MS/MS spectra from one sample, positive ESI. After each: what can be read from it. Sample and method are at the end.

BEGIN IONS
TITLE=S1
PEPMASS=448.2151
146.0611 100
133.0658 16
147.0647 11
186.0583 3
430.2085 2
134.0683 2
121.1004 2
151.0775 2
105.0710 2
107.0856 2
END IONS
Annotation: Tentative composition C27H30NO5+. A better scan would help confirm this. Estimated probability 0.63. Retention 319 s.
Annotated peaks: 133.0658 C9H9O+; 146.0611 C9H8NO+

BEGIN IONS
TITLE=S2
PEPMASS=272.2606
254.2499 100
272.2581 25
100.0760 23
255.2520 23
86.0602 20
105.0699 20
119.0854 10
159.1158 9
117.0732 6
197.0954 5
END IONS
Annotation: Likely formula C16H33NO2 ([M+H]+, ion C16H34NO2+). Estimated probability 0.78. Retention 324 s.
Candidates for C16H33NO2 [M+H]+, with the chance of each: CCCCCCCCCCCCN1CCOC(O)C1 (in silico) 0.11; other 0.89
Annotated peaks: 86.0602 C4H8NO+ (C12H26O lost); 100.0760 C5H10NO+ (C11H24O lost); 105.0699 C8H9+ (C8H25NO2 lost); 119.0854 C9H11+ (C7H23NO2 lost); 254.2499 C16H32NO+ (H2O lost); 272.2581 precursor

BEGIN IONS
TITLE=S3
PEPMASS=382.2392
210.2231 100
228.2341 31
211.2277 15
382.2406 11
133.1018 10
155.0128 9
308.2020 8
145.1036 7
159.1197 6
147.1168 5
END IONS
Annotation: Candidate ion formulas, none certain: C21H36NO3S+ (score 0.38, explains 77%). Low-mass fragments fit 147.1168 C11H15+, 133.1018 C10H13+. Retention 328 s.

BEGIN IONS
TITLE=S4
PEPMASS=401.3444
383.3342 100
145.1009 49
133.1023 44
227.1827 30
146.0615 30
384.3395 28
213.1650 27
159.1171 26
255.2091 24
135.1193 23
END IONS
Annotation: Tentative composition C27H45O2+. Class: Steroids and steroid derivatives. Estimated probability 0.71. Retention 330 s.
Candidates, with the chance of each: 5beta-cholestane-3alpha,7alpha,12alpha,26-tetrol, CC(CO)CCCC(C)C1CCC2C3C(O)CC4CC(O)CCC4(C)C3CC(O)C12C as [M+H-2H2O]+ 0.10; cholest-5-ene-3beta,7alpha,26-triol, CC(CO)CCCC(C)C1CCC2C3C(O)C=C4CC(O)CCC4(C)C3CCC12C as [M+H-H2O]+ 0.03; other 0.87
Annotated peaks: 133.1023 C10H13+; 145.1009 C11H13+; 159.1171 C12H15+; 213.1650 C16H21+ (C11H24O2 lost); 255.2091 C19H27+ (C8H18O2 lost)

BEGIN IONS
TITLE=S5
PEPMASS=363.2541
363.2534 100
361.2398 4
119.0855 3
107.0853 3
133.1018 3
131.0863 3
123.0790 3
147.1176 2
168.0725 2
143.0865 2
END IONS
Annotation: Tentative composition C22H35O4+. Estimated probability 0.86. Retention 338 s.
Annotated peaks: 107.0853 C8H11+; 119.0855 C9H11+; 123.0790 C8H11O+; 131.0863 C10H11+; 133.1018 C10H13+; 143.0865 C11H11+; 147.1176 C11H15+; 363.2534 precursor

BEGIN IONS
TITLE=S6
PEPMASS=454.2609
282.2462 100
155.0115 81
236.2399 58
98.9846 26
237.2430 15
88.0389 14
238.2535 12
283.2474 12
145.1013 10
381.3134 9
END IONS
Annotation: Low-mass fragments fit 145.1013 C11H13+, 88.0389 C3H6NO2+. Retention 354 s.

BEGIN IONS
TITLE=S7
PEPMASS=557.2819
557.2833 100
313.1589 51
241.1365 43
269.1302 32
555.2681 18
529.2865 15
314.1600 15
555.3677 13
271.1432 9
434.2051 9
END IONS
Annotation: Mass differences fit CO to 529.2865. Retention 357 s.

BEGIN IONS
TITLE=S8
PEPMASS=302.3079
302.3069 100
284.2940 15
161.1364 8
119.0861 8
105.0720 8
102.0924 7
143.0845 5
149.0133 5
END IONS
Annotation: Tentative composition C18H40NO2+. A better scan would help confirm this. Retention 357 s.

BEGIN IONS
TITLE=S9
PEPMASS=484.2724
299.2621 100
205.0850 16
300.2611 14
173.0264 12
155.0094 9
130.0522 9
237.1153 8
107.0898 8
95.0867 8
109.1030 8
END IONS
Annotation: Low-mass fragments fit 95.0867 C7H11+. Retention 361 s.

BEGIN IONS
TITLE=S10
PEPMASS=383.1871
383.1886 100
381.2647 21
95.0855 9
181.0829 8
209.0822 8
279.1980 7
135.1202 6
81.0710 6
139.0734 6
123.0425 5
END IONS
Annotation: Low-mass fragments fit 95.0855 C7H11+, 81.0710 C6H9+. Retention 367 s.

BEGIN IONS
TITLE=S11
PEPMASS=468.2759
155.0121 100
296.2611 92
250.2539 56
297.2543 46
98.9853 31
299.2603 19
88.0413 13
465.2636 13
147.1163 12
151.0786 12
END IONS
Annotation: Tentatively the lipid LPS O-15:1 (C21H42NO8P, [M+H]+). A better scan would help confirm this. Estimated probability 0.64. Retention 370 s.
Annotated peaks: 98.9853 H4O4P+; 147.1163 C11H15+; 250.2539 C17H32N+; 299.2603 C18H35O3+ (C3H8NO5P lost)

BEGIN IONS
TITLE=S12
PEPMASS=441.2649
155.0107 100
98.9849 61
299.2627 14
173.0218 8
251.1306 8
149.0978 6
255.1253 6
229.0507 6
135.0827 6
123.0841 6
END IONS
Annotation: Tentative composition C20H42O8P+. Estimated probability 0.57. Retention 373 s.
Annotated peaks: 98.9849 H4O4P+; 155.0107 C3H8O5P+

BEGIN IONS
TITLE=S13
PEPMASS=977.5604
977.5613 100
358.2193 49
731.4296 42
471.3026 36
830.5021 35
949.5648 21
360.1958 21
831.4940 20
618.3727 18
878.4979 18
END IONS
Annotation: [M+H]+ of C51H76N8O9S; a weak lead is Cyclolinopeptide E, CCC(C)C1NC(=O)C(Cc2ccccc2)NC(=O)C(C(C)CC)NC(=O)C2CCCN2C(=O)C(Cc2ccccc2)NC(=O)C(C(C)C)NC(=O)C(C(C)CC)NC(=O)C(CC[S+](C)[O-])NC1=O or something close to it. Class: Carboxylic acids and derivatives. A better scan would help confirm this. Estimated probability 0.51. Retention 376 s.
Candidates for C51H76N8O9S [M+H]+, with the chance of each: CCC(C)C1N=C(O)C(Cc2ccccc2)N=C(O)C(CC(C)C)N=C(O)C2CCCN2C(=O)C(Cc2ccccc2)N=C(O)C(C(C)C)N=C(O)C(CC(C)C)N=C(O)C(CC[S+](C)[O-])N=C1O 0.30; Cyclolinopeptide E, CCC(C)C1NC(=O)C(Cc2ccccc2)NC(=O)C(C(C)CC)NC(=O)C2CCCN2C(=O)C(Cc2ccccc2)NC(=O)C(C(C)C)NC(=O)C(C(C)CC)NC(=O)C(CC[S+](C)[O-])NC1=O 0.08; other 0.62
Annotated peaks: 831.4940 C45H67N8O5S+ (C6H10O4 lost); 949.5648 C50H77N8O8S+ (CO lost); 977.5613 precursor

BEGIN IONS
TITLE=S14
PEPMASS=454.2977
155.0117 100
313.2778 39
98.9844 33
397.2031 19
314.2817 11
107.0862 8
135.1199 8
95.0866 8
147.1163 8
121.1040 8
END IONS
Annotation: Tentative composition C28H40NO4+. A better scan would help confirm this. Estimated probability 0.77. Retention 388 s.
Annotated peaks: 95.0866 C7H11+; 107.0862 C8H11+; 147.1163 C11H15+

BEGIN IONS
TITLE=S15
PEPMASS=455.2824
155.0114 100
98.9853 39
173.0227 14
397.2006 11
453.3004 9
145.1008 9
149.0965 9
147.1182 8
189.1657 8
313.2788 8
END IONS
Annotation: No confident match or formula. Retention 390 s.

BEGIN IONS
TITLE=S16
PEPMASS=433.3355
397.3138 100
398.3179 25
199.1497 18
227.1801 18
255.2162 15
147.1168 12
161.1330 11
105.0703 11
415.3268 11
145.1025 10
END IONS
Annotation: Candidate ion formulas, none certain: C24H49O4S+ (score 0.25, explains 92%). Mass differences fit H2O to 415.3268, 2 H2O to 397.3138. Low-mass fragments fit 161.1330 C12H17+, 147.1168 C11H15+, 105.0703 C8H9+. Retention 397 s.

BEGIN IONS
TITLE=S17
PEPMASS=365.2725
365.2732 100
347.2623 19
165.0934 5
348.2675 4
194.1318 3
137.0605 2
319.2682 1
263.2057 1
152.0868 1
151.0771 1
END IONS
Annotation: Candidate ion formulas, none certain: C19H41O4S+ (score 0.11, explains 74%). Mass differences fit H2O to 347.2623. Retention 398 s.

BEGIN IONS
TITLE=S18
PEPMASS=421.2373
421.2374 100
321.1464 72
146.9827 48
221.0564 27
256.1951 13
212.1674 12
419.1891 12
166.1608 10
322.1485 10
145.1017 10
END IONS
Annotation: Low-mass fragments fit 145.1017 C11H13+. Retention 405 s.

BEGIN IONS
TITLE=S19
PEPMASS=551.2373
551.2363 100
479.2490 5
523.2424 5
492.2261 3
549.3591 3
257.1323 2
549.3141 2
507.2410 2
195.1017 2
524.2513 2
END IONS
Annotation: Mass differences fit CO to 523.2424. Retention 408 s.

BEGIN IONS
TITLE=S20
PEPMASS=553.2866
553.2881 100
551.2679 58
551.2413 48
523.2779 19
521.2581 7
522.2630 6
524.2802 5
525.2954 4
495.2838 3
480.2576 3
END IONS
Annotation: Mass differences fit CH2O to 523.2779, CH4O to 521.2581. Retention 410 s.

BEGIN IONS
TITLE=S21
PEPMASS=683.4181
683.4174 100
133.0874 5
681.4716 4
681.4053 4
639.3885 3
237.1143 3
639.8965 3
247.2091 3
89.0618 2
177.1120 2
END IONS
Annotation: Tentative composition C36H55N6O7+. This spectrum alone may not be enough to confirm it. Estimated probability 0.58. Retention 416 s.
Annotated peaks: 237.1143 C14H13N4+; 639.3885 C34H51N6O6+ (C2H4O lost); 683.4174 precursor

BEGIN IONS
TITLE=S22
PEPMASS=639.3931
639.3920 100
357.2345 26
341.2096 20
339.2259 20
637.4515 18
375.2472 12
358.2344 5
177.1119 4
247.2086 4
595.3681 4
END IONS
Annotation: No confident match or formula. Retention 419 s.

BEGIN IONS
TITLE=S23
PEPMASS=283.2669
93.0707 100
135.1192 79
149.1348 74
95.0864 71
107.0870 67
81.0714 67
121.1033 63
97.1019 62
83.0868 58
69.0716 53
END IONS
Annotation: Low-mass fragments fit 83.0868 C6H11+. Retention 419 s.

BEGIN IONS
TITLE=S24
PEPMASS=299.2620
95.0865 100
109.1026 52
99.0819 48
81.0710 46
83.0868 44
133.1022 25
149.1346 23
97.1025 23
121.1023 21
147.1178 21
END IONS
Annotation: Low-mass fragments fit 97.1025 C7H13+, 95.0865 C7H11+, 83.0868 C6H11+, 81.0710 C6H9+. Retention 431 s.

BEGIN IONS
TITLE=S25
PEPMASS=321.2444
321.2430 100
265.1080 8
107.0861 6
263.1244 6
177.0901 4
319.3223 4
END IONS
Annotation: Tentative composition C20H33O3+. A better scan would help confirm this. Retention 431 s.

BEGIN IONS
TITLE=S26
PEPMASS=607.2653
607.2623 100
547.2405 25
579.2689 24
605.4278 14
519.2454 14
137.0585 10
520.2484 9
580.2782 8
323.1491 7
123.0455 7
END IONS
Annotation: Mass differences fit CO to 579.2689, C2H4O2 to 547.2405. Retention 456 s.

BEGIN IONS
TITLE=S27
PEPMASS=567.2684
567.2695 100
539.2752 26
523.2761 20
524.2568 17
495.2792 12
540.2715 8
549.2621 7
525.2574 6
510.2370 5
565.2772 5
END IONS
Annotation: Mass differences fit CO to 539.2752, CO2 to 523.2761. Retention 470 s.

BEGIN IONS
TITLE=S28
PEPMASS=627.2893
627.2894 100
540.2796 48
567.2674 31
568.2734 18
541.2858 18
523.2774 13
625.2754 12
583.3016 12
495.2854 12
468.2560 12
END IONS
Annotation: Candidate ion formulas, none certain: C33H43N2O10+ (score 0.28, explains 100%). Mass differences fit CO2 to 583.3016, C2H4O2 to 567.2674. Retention 474 s.

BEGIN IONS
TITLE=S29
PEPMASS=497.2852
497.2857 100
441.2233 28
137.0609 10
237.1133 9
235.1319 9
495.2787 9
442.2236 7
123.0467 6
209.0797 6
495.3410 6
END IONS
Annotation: Mass differences fit C4H8 to 441.2233. Retention 482 s.

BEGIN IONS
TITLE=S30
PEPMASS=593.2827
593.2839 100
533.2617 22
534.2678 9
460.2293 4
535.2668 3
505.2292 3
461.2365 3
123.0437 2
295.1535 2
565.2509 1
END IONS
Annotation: Tentative composition C31H42N2NaO8+. Estimated probability 0.65. Retention 492 s.
Annotated peaks: 123.0437 C7H7O2+; 533.2617 C29H38N2NaO6+ (C2H4O2 lost); 565.2509 C29H38N2NaO8+ (C2H4 lost); 593.2839 precursor

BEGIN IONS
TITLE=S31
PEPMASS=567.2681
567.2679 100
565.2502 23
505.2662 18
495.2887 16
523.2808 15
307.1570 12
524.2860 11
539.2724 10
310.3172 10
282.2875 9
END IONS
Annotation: Mass differences fit CO to 539.2724, CO2 to 523.2808. Retention 510 s.

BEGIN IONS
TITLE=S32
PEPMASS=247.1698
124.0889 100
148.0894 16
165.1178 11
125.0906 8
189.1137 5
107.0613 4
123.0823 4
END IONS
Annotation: Tentative composition C16H23O2+. Estimated probability 0.54. Retention 520 s.

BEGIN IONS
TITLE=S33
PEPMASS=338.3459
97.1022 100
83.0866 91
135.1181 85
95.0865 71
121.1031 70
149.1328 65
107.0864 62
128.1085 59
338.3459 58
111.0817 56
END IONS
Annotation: Low-mass fragments fit 135.1181 C10H15+, 111.0817 C7H11O+, 107.0864 C8H11+, 97.1022 C7H13+, 95.0865 C7H11+, 83.0866 C6H11+. Retention 546 s.

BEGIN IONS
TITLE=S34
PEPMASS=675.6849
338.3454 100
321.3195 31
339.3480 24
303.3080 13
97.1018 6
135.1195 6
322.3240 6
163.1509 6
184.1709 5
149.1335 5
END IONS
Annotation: The ion at 338.3454 would be the monomer if this is a proton-bound dimer. Low-mass fragments fit 149.1335 C11H17+, 97.1018 C7H13+. Retention 549 s.

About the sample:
Organism: Ceratotherium simum simum
Mass spectrometer: maXis
Preparation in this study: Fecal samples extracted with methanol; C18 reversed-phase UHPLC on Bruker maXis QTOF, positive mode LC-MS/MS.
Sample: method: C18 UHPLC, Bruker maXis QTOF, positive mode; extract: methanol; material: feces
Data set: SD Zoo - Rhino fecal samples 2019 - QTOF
